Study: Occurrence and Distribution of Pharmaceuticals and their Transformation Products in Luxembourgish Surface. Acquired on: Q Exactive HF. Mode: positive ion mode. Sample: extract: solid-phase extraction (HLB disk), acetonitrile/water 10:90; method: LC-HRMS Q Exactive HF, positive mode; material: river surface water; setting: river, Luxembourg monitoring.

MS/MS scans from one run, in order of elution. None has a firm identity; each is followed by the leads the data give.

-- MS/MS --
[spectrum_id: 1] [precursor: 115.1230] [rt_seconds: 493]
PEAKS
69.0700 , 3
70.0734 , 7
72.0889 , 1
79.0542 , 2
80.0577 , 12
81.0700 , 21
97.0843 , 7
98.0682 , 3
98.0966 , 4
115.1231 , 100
Likely formula C6H14N2 ([M+H]+, ion C6H15N2+).

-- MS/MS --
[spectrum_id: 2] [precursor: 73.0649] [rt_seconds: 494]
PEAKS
53.0389 , 4
55.0545 , 100 C4H7+ loss of H2O
73.0649 , 57 precursor
Likely formula C4H8O ([M+H]+, ion C4H9O+). Class: Organooxygen compounds. Confidence 0.95.
Possible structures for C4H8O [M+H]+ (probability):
- 47% Butanone, CCC(C)=O
- 11% 2-methylpropanal, CC(C)C=O
- 42% other

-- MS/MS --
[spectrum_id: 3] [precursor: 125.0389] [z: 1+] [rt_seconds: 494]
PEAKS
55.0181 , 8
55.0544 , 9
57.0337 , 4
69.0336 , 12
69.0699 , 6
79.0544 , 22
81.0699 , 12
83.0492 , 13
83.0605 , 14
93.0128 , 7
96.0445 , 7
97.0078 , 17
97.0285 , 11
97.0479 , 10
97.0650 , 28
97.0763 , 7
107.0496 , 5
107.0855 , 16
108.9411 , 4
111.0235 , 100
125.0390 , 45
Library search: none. No confident formula. Mass differences fit C2H4 to 97.0078.

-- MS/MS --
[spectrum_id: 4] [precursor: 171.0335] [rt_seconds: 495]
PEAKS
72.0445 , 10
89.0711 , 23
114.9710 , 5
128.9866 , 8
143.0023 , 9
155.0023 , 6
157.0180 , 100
Likely calcium adduct ion: CaC7H10NNa+. Confidence 0.72.

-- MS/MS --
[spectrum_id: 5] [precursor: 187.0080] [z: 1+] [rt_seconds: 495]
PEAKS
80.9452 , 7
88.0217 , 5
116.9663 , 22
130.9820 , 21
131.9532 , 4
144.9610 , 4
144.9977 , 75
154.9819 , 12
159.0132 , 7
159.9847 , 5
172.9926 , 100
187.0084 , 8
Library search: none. No confident formula. Mass differences fit CH4O to 154.9819, C2H2O to 144.9977.

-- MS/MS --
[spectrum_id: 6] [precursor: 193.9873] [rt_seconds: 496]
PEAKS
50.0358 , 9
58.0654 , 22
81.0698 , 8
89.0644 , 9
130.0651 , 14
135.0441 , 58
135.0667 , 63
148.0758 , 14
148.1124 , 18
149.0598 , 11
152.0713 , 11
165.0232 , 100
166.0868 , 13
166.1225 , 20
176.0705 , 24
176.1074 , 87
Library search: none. No confident formula.

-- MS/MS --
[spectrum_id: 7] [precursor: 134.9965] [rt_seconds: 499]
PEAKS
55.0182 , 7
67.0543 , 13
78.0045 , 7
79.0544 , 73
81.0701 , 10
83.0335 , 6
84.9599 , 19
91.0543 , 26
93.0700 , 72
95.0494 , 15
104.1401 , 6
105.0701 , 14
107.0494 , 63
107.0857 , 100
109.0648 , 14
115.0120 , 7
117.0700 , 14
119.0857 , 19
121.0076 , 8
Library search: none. No confident formula. By mass alone: 55.0182 C3H3O+.

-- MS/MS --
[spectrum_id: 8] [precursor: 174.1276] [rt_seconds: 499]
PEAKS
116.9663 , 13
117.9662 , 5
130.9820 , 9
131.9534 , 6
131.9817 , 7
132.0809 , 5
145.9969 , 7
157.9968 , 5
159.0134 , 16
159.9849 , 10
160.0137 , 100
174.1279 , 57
Tentative composition C12H16N+. This ion alone may not settle the call. Much of the strong signal is not assigned to this ion.
